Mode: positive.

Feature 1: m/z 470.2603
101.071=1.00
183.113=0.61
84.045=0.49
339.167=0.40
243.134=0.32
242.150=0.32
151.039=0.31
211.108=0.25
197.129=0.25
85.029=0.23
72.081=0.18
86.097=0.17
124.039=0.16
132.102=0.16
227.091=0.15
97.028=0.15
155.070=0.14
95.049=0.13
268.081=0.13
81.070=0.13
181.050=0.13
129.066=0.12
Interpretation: Tentative composition C21H36N5O7+. Observed at 126 s.
Peak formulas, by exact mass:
  m/z 72.081 C4H10N+
  m/z 81.070 C6H9+
  m/z 84.045 C4H6NO+
  m/z 85.029 C4H5O2+
  m/z 86.097 C5H12N+
  m/z 95.049 C6H7O+
  m/z 97.028 C5H5O2+
  m/z 101.071 C4H9N2O+
  m/z 124.039 C6H6NO2+
  m/z 129.066 C5H9N2O2+
  m/z 132.102 C6H14NO2+
  m/z 151.039 C8H7O3+
  m/z 155.070 C8H11O3+
  m/z 181.050 C9H9O4+
  m/z 183.113 C9H15N2O2+
  m/z 197.129 C10H17N2O2+
  m/z 211.108 C10H15N2O3+
  m/z 227.091 C11H15O5+
  m/z 242.150 C11H20N3O3+
  m/z 243.134 C11H19N2O4+
  m/z 268.081 C12H14NO6+
  m/z 339.167 C15H23N4O5+ loss of C6H13NO2

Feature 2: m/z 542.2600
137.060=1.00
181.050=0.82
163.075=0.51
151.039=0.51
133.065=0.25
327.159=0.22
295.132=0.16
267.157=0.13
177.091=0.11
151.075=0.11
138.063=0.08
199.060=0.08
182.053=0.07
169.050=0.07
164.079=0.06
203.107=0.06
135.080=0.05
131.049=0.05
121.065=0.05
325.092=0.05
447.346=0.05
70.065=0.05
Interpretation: [M+NH4]+ of C26H36O11; a weak lead is Secoisolariciresinol monoglucoside, COc1cc(CC(CO)C(COC2OC(CO)C(O)C(O)C2O)Cc2ccc(O)c(OC)c2)ccc1O or something close to it. Observed at 128 s.
Peak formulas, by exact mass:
  m/z 121.065 C8H9O+
  m/z 131.049 C9H7O+
  m/z 133.065 C9H9O+
  m/z 137.060 C8H9O2+
  m/z 151.039 C8H7O3+
  m/z 151.075 C9H11O2+
  m/z 163.075 C10H11O2+
  m/z 169.050 C8H9O4+
  m/z 177.091 C11H13O2+
  m/z 181.050 C9H9O4+
  m/z 199.060 C9H11O5+
  m/z 203.107 C13H15O2+
  m/z 295.132 C19H19O3+
  m/z 325.092 C15H17O8+
Candidates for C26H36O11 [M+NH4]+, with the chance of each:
  41% Secoisolariciresinol monoglucoside, COc1cc(CC(CO)C(COC2OC(CO)C(O)C(O)C2O)Cc2ccc(O)c(OC)c2)ccc1O
  4% COc1cc(CC(CO)C(CO)Cc2ccc(OC3OC(CO)C(O)C(O)C3O)c(OC)c2)ccc1O
  55% something else

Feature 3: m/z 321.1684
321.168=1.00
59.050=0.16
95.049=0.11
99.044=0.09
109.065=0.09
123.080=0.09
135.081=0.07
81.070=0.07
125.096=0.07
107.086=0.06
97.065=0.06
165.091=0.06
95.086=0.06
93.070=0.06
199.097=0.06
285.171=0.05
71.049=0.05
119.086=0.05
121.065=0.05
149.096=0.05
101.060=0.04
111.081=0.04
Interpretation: Ranked ion formulas (unconfirmed): C18H25O5+ 0.84. The first would be C18H24O5 as [M+H]+. If C18H25O5+: fragment formulas: 199.097 C10H15O4+, 165.091 C10H13O2+, 121.065 C8H9O+, 119.086 C9H11+, 111.081 C7H11O+, 109.065 C7H9O+, 107.086 C8H11+, 101.060 C5H9O2+, 99.044 C5H7O2+, 97.065 C6H9O+, 95.086 C7H11+, 95.049 C6H7O+, 93.070 C7H9+, 81.070 C6H9+, 71.049 C4H7O+, 59.050 C3H7O+. Observed at 130 s.

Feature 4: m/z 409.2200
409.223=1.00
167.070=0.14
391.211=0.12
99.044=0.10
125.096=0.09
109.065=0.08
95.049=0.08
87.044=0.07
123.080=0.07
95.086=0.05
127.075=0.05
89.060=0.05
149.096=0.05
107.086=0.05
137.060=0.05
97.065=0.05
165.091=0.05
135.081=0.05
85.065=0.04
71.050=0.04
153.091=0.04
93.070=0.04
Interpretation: By mass alone: 127.075 C7H11O2+, 109.065 C7H9O+, 107.086 C8H11+, 99.044 C5H7O2+, 97.065 C6H9O+, 95.086 C7H11+, 95.049 C6H7O+, 93.070 C7H9+, 89.060 C4H9O2+, 87.044 C4H7O2+, 85.065 C5H9O+, 71.050 C4H7O+. Possible markers: 89.060 (polyethylene glycol unit). Observed at 130 s.

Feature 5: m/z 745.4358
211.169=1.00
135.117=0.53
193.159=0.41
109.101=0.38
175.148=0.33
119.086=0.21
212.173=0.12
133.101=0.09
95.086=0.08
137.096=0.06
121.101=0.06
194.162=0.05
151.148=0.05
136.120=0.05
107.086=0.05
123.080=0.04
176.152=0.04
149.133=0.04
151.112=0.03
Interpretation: Tentative composition C38H65O14+. Observed at 134 s.
Peak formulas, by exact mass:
  m/z 95.086 C7H11+
  m/z 107.086 C8H11+
  m/z 109.101 C8H13+
  m/z 119.086 C9H11+
  m/z 133.101 C10H13+
  m/z 135.117 C10H15+
  m/z 137.096 C9H13O+
  m/z 151.148 C11H19+
  m/z 175.148 C13H19+
  m/z 193.159 C13H21O+
  m/z 211.169 C13H23O2+
Candidates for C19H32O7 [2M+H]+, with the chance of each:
  14% CC1=CC(=O)CC(C)(C)C1CCC(C)OC1OC(CO)C(O)C(O)C1O
  86% something else

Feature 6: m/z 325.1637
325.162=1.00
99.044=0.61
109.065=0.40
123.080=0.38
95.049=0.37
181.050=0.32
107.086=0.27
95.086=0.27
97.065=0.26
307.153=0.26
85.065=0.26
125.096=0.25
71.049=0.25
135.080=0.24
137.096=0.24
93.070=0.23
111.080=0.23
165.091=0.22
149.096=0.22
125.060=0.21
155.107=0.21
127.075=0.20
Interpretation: Precursor loses H2O to 307.153. Ranked ion formulas (unconfirmed): C17H25O6+ 0.86. The first would be C17H24O6 as [M+H]+. If C17H25O6+: fragments: 307.153 C17H23O5+, 181.050 C9H9O4+, 165.091 C10H13O2+, 155.107 C9H15O2+, 137.096 C9H13O+, 127.075 C7H11O2+, 125.060 C7H9O2+, 111.080 C7H11O+, 109.065 C7H9O+, 107.086 C8H11+, 99.044 C5H7O2+, 97.065 C6H9O+, 95.086 C7H11+, 95.049 C6H7O+, 93.070 C7H9+, 85.065 C5H9O+, 71.049 C4H7O+. Observed at 136 s.

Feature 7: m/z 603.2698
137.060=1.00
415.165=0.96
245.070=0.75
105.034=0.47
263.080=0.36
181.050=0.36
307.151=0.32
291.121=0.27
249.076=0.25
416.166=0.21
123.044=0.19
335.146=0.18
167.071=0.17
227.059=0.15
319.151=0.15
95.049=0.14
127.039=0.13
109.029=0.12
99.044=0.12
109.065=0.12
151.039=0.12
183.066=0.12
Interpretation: By mass alone: 123.044 C7H7O2+, 109.065 C7H9O+, 109.029 C6H5O2+, 99.044 C5H7O2+, 95.049 C6H7O+. Observed at 136 s.

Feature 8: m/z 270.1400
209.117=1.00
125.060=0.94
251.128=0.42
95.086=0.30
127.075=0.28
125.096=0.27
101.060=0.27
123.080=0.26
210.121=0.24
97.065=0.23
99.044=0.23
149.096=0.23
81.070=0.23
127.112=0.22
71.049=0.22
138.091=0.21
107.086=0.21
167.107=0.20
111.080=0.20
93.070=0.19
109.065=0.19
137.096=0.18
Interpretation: No confident match or formula. Observed at 137 s.

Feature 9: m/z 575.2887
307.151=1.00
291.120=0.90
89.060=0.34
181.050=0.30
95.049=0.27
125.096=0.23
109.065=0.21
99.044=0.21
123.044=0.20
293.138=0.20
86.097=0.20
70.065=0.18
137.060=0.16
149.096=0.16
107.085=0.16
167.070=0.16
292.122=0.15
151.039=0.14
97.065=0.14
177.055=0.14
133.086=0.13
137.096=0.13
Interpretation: By mass alone: 137.096 C9H13O+, 137.060 C8H9O2+, 133.086 C6H13O3+, 109.065 C7H9O+, 107.085 C8H11+, 99.044 C5H7O2+, 97.065 C6H9O+, 95.049 C6H7O+, 89.060 C4H9O2+, 86.097 C5H12N+, 70.065 C4H8N+. Possible markers: 89.060 (polyethylene glycol unit), 86.097 (leucine or isoleucine immonium), 70.065 (proline immonium). Observed at 137 s.

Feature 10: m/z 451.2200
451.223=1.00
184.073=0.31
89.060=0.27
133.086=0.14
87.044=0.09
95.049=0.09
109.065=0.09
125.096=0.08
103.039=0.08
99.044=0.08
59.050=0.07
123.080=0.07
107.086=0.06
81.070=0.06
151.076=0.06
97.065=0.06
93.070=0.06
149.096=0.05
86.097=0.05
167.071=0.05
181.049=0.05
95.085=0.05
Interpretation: By mass alone: 167.071 C9H11O3+, 133.086 C6H13O3+, 109.065 C7H9O+, 107.086 C8H11+, 103.039 C4H7O3+, 99.044 C5H7O2+, 97.065 C6H9O+, 95.085 C7H11+, 95.049 C6H7O+, 93.070 C7H9+, 89.060 C4H9O2+, 87.044 C4H7O2+, 86.097 C5H12N+, 81.070 C6H9+, 59.050 C3H7O+. Possible markers: 133.086 (polyethylene glycol unit), 89.060 (polyethylene glycol unit). Observed at 139 s.

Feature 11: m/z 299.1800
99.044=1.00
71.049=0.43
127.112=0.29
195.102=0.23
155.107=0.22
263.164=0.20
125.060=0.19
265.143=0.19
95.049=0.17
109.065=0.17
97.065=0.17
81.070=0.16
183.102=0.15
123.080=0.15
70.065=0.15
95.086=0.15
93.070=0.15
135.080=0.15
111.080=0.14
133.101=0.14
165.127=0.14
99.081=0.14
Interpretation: By mass alone: 165.127 C11H17O+, 155.107 C9H15O2+, 133.101 C10H13+, 127.112 C8H15O+, 125.060 C7H9O2+, 111.080 C7H11O+, 109.065 C7H9O+, 99.081 C6H11O+, 99.044 C5H7O2+, 97.065 C6H9O+, 95.086 C7H11+, 95.049 C6H7O+, 93.070 C7H9+, 81.070 C6H9+, 71.049 C4H7O+, 70.065 C4H8N+. Possible markers: 70.065 (proline immonium). Observed at 139 s.

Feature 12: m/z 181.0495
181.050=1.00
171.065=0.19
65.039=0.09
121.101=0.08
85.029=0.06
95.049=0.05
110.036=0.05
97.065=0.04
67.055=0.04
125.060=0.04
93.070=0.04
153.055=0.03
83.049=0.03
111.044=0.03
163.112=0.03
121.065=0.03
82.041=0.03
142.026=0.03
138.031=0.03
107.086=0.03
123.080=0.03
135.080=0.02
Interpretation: [M+H-H2O]+ of C9H10O5; best candidate, uncertain: Syringic acid, COc1cc(C(=O)O)cc(OC)c1O. Observed at 140 s.
Peak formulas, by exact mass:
  m/z 65.039 C5H5+ loss of C4H4O4
  m/z 67.055 C5H7+ loss of C4H2O4
  m/z 83.049 C5H7O+ loss of C4H2O3
  m/z 85.029 C4H5O2+ loss of C5H4O2
  m/z 93.070 C7H9+ loss of C2O4
  m/z 95.049 C6H7O+ loss of C3H2O3
  m/z 97.065 C6H9O+ loss of C3O3
  m/z 110.036 C6H6O2+•
  m/z 111.044 C6H7O2+ loss of C3H2O2
  m/z 125.060 C7H9O2+ loss of C2O2
  m/z 138.031 C7H6O3+•
  m/z 142.026 C6H6O4+•
  m/z 153.055 C8H9O3+ loss of CO
  m/z 181.050 precursor
Candidates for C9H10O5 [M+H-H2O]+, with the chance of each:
  56% Syringic acid, COc1cc(C(=O)O)cc(OC)c1O
  5% 3-Hydroxy-4,5-dimethoxybenzoic acid, COc1cc(C(=O)O)cc(O)c1OC
  39% something else

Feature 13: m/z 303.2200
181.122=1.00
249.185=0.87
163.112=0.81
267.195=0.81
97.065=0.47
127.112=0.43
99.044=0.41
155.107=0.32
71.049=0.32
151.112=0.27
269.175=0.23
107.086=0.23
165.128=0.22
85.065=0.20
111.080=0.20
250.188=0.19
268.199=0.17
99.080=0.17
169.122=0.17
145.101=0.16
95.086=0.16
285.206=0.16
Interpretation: By mass alone: 127.112 C8H15O+, 111.080 C7H11O+, 99.080 C6H11O+, 99.044 C5H7O2+, 97.065 C6H9O+, 95.086 C7H11+, 85.065 C5H9O+, 71.049 C4H7O+. Observed at 141 s.

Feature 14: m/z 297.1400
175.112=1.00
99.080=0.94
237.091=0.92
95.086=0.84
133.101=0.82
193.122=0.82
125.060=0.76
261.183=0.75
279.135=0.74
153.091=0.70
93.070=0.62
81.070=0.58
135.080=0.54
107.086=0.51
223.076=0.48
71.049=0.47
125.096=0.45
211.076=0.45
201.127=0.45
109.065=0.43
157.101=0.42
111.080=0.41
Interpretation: By mass alone: 157.101 C12H13+, 133.101 C10H13+, 107.086 C8H11+, 95.086 C7H11+, 93.070 C7H9+, 81.070 C6H9+, 71.049 C4H7O+. Observed at 141 s.

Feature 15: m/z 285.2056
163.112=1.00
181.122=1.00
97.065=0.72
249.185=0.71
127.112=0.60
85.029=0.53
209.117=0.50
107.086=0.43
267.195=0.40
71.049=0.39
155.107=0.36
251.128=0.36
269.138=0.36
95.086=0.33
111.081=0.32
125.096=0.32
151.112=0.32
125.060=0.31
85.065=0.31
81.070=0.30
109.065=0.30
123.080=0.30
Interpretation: The ion is C16H29O4+. Observed at 142 s.
Peak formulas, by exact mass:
  m/z 71.049 C4H7O+
  m/z 81.070 C6H9+
  m/z 85.029 C4H5O2+
  m/z 85.065 C5H9O+
  m/z 95.086 C7H11+ loss of C9H18O4
  m/z 97.065 C6H9O+ loss of C10H20O3
  m/z 107.086 C8H11+ loss of C8H18O4
  m/z 109.065 C7H9O+ loss of C9H20O3
  m/z 111.081 C7H11O+ loss of C9H18O3
  m/z 125.060 C7H9O2+ loss of C9H20O2
  m/z 127.112 C8H15O+ loss of C8H14O3
  m/z 151.112 C10H15O+ loss of C6H14O3
  m/z 155.107 C9H15O2+ loss of C7H14O2
  m/z 181.122 C11H17O2+ loss of C5H12O2
  m/z 249.185 C16H25O2+ loss of 2 H2O
  m/z 267.195 C16H27O3+ loss of H2O

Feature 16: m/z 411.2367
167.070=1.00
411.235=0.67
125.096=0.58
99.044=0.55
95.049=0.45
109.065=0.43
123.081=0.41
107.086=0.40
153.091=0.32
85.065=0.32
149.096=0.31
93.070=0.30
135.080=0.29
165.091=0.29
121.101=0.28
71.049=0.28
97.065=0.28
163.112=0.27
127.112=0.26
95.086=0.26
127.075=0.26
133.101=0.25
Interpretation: By mass alone: 163.112 C11H15O+, 133.101 C10H13+, 127.112 C8H15O+, 127.075 C7H11O2+, 109.065 C7H9O+, 107.086 C8H11+, 99.044 C5H7O2+, 97.065 C6H9O+, 95.086 C7H11+, 95.049 C6H7O+, 93.070 C7H9+, 85.065 C5H9O+, 71.049 C4H7O+. Ranked ion formulas (unconfirmed): C22H35O7+ 0.43. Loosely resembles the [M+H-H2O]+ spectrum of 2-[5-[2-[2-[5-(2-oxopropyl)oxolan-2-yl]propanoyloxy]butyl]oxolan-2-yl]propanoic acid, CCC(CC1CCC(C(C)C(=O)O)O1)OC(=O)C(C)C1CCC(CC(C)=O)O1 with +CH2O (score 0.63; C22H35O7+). Observed at 147 s.

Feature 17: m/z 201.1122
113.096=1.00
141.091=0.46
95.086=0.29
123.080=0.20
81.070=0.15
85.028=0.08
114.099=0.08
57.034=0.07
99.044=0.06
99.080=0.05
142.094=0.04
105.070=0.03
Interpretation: Likely formula C10H16O4 ([M+H]+, ion C10H17O4+). Observed at 148 s.
Peak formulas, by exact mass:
  m/z 57.034 C3H5O+ loss of C7H12O3
  m/z 81.070 C6H9+ loss of C4H8O4
  m/z 85.028 C4H5O2+ loss of C6H12O2
  m/z 95.086 C7H11+ loss of C3H6O4
  m/z 99.044 C5H7O2+ loss of C5H10O2
  m/z 99.080 C6H11O+ loss of C4H6O3
  m/z 113.096 C7H13O+ loss of C3H4O3
  m/z 141.091 C8H13O2+ loss of C2H4O2

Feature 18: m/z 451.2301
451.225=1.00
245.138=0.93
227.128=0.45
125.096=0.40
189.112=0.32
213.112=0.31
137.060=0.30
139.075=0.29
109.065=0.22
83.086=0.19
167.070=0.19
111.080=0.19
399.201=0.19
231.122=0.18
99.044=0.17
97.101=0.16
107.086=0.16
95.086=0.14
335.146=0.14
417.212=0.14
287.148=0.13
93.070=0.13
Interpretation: By mass alone: 111.080 C7H11O+, 109.065 C7H9O+, 107.086 C8H11+, 99.044 C5H7O2+, 97.101 C7H13+, 95.086 C7H11+, 93.070 C7H9+, 83.086 C6H11+. Ranked ion formulas (unconfirmed): C22H36NaO8+ 0.27. Observed at 152 s.

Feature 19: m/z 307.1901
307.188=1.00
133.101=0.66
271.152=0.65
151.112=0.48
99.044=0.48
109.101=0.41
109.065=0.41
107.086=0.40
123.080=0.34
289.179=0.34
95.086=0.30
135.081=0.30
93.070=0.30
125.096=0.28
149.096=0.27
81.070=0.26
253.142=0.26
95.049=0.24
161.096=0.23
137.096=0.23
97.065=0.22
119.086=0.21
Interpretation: Precursor loses H2O to 289.179. By mass alone: 151.112 C10H15O+, 137.096 C9H13O+, 133.101 C10H13+, 119.086 C9H11+, 109.101 C8H13+, 109.065 C7H9O+, 107.086 C8H11+, 99.044 C5H7O2+, 97.065 C6H9O+, 95.086 C7H11+, 95.049 C6H7O+, 93.070 C7H9+, 81.070 C6H9+. Observed at 152 s.

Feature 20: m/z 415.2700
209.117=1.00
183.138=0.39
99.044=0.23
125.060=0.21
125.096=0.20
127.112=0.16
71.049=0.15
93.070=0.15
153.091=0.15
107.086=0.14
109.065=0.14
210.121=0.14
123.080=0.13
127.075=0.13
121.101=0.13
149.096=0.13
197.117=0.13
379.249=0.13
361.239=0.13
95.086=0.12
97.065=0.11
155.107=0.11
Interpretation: Precursor loses 2 H2O to 379.249, 3 H2O to 361.239. Ranked ion formulas (unconfirmed): C22H39O7+ 0.64. The first would be C22H38O7 as [M+H]+. If C22H39O7+: peaks explained: 379.249 C22H35O5+, 361.239 C22H33O4+, 209.117 C12H17O3+, 197.117 C11H17O3+, 183.138 C11H19O2+, 155.107 C9H15O2+, 153.091 C9H13O2+, 127.112 C8H15O+, 127.075 C7H11O2+, 125.060 C7H9O2+, 109.065 C7H9O+, 107.086 C8H11+, 99.044 C5H7O2+, 97.065 C6H9O+, 95.086 C7H11+, 93.070 C7H9+, 71.049 C4H7O+. Observed at 156 s.

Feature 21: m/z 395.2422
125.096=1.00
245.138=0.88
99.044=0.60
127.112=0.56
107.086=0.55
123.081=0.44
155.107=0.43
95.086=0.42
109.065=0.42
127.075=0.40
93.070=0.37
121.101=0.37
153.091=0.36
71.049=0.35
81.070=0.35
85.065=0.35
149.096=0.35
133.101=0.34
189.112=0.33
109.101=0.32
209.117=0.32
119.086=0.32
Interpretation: Tentative composition C22H35O6+. Observed at 157 s.
Peak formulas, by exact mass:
  m/z 71.049 C4H7O+
  m/z 81.070 C6H9+
  m/z 85.065 C5H9O+
  m/z 93.070 C7H9+
  m/z 95.086 C7H11+
  m/z 99.044 C5H7O2+
  m/z 107.086 C8H11+
  m/z 109.065 C7H9O+
  m/z 109.101 C8H13+
  m/z 119.086 C9H11+
  m/z 127.075 C7H11O2+
  m/z 127.112 C8H15O+
  m/z 133.101 C10H13+
  m/z 153.091 C9H13O2+
  m/z 155.107 C9H15O2+
  m/z 189.112 C9H17O4+
  m/z 209.117 C12H17O3+ loss of C10H18O3
  m/z 245.138 C12H21O5+ loss of C10H14O
Candidates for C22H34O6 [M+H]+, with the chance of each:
  23% CC1(C)OC2(CCC(C)(C3CCC(C4(C)CCC(=O)O4)O3)O2)C2(C)CCC1O2
  77% something else

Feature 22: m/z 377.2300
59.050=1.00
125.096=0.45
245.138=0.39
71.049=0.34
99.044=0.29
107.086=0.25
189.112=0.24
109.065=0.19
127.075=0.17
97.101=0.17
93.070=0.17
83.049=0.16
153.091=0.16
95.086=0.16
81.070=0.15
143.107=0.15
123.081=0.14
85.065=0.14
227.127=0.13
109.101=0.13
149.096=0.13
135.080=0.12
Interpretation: Tentative composition C20H34NaO5+. This ion alone may not settle the call. Observed at 158 s.
Peak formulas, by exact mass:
  m/z 59.050 C3H7O+
  m/z 71.049 C4H7O+
  m/z 81.070 C6H9+
  m/z 83.049 C5H7O+
  m/z 85.065 C5H9O+
  m/z 93.070 C7H9+
  m/z 95.086 C7H11+
  m/z 97.101 C7H13+
  m/z 99.044 C5H7O2+
  m/z 107.086 C8H11+
  m/z 109.065 C7H9O+
  m/z 109.101 C8H13+
  m/z 127.075 C7H11O2+
  m/z 143.107 C8H15O2+
  m/z 153.091 C9H13O2+
  m/z 189.112 C9H17O4+ loss of C11H17NaO
  m/z 227.127 C12H19O4+ loss of C8H15NaO
  m/z 245.138 C12H21O5+ loss of C8H13Na

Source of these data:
Organism or sample type: Homo sapiens
MS platform: Q Exactive
Time: day 3
Method: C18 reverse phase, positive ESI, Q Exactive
Extract: ethanol-water (9:1)
Material: oral cavity swab
Accession: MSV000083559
